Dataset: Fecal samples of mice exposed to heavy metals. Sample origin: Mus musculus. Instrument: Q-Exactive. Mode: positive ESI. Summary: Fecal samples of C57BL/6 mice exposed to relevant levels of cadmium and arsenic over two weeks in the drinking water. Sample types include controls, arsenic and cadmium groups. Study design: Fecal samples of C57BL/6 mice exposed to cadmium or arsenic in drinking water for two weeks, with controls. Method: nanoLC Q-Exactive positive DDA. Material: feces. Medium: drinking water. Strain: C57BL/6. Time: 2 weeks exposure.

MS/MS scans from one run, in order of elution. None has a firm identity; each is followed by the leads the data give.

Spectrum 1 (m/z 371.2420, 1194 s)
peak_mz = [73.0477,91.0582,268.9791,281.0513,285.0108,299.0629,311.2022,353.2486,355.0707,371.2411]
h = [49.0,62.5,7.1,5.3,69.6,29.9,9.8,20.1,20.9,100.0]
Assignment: Reads as siloxane background ion.

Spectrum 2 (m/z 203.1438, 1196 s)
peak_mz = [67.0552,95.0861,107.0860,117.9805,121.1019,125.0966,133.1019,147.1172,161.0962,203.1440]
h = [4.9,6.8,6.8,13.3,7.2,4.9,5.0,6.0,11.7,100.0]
label = ["C5H7+ loss of C9H12O","C7H11+ loss of C7H8O","C8H11+ loss of C6H8O","","C9H13+ loss of C5H6O","C8H13O+ loss of C6H6","C10H13+ loss of C4H6O","C11H15+ loss of C3H4O","C11H13O+ loss of C3H6","C14H19O+ precursor"]
Assignment: Tentative composition C14H19O+.
Candidates, with the chance of each: C=C(C1C=CCCC1)C1CCC2=C(C1)O2 as [M+H]+ (0.16); 2,6-Di-tert-butyl-1,4-benzoquinone, CC(C)(C)C1=CC(=O)C=C(C(C)(C)C)C1=O as [M+H-H2O]+ (0.10); [(E)-2-[(2R)-1,2-dimethylcyclopropyl]ethenoxy]methylbenzene, CC1CC1(C)C=COCc1ccccc1 as [M+H]+ (0.08); hepta-5,6-dienoxymethylbenzene, C=C=CCCCCOCc1ccccc1 as [M+H]+ (0.03); not listed (0.63)

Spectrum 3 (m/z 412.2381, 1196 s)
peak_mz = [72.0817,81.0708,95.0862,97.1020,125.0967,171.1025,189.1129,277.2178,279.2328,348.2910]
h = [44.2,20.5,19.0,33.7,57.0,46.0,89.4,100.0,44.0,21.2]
label = ["","C6H9+","C7H11+","C7H13+","C8H13O+","C9H15O3+","C9H17O4+","","",""]
Assignment: Tentative composition C18H38NO7S+.

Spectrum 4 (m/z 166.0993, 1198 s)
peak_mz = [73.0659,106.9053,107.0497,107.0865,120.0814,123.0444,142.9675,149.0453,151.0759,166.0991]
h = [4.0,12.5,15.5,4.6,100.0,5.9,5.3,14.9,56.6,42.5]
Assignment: Small ions: 120.0814 C8H10N+, 107.0497 C7H7O+. Possible markers: 120.0814 (phenylalanine immonium). No formula scored well. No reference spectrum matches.

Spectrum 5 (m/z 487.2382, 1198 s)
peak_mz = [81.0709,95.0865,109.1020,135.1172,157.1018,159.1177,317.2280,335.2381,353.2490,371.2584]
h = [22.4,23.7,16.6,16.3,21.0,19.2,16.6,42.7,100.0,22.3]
label = ["C6H9+","C7H11+","C8H13+","C10H15+","C12H13+","C12H15+","","","",""]
Assignment: Likely formula C24H38O8S ([M+H]+, ion C24H39O8S+). Class: Steroids and steroid derivatives.
Candidates for C24H38O8S [M+H]+, with the chance of each: CC(CCC(=O)O)C1CCC2C3C(=O)C(O)C4CC(OS(=O)(=O)O)CCC4(C)C3CCC12C (in silico) (0.06); CC(CCC(=O)O)C1CCC2C3C(=O)C(OS(=O)(=O)O)C4CC(O)CCC4(C)C3CCC12C (in silico) (0.04); not listed (0.90)

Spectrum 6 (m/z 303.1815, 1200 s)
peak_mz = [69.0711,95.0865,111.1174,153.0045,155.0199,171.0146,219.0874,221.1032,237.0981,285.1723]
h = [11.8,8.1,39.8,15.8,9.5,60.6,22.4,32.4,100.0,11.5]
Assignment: Neutral losses: H2O to 285.1723. Small ions: 111.1174 C8H15+, 95.0865 C7H11+. No formula scored well. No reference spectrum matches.

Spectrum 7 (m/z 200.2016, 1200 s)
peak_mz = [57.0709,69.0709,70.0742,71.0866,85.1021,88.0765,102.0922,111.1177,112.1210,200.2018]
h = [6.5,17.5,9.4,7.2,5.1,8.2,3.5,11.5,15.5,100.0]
label = ["C4H9+ loss of C8H17NO","C5H9+ loss of C7H17NO","","C5H11+ loss of C7H15NO","C6H13+ loss of C6H13NO","C4H10NO+ loss of C8H16","C5H12NO+ loss of C7H14","C8H15+ loss of C4H11NO","","C12H26NO+ precursor"]
Assignment: [M+H]+ of C12H25NO; probably Dodecanamide, CCCCCCCCCCCC(N)=O or a near isomer.
Candidates for C12H25NO [M+H]+, with the chance of each: Dodecanamide, CCCCCCCCCCCC(N)=O (0.71); not listed (0.29)

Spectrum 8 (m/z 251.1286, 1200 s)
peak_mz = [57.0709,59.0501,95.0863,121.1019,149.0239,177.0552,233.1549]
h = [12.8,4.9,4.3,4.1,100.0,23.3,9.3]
label = ["C4H9+ loss of C10H10O4","C3H7O+ loss of C11H12O3","C7H11+ loss of C7H8O4","C9H13+ loss of C5H6O4","C8H5O3+ loss of C6H14O","C10H9O3+ loss of C4H10O",""]
Assignment: Likely formula C14H18O4 ([M+H]+, ion C14H19O4+). Class: Benzene and substituted derivatives.
Candidates for C14H18O4 [M+H]+, with the chance of each: 2-O-butyl 1-O-ethyl benzene-1,2-dicarboxylate, CCCCOC(=O)c1ccccc1C(=O)OCC (0.07); 1-O-ethyl 2-O-(2-methylpropyl) benzene-1,2-dicarboxylate, CCOC(=O)c1ccccc1C(=O)OCC(C)C (0.04); not listed (0.89)
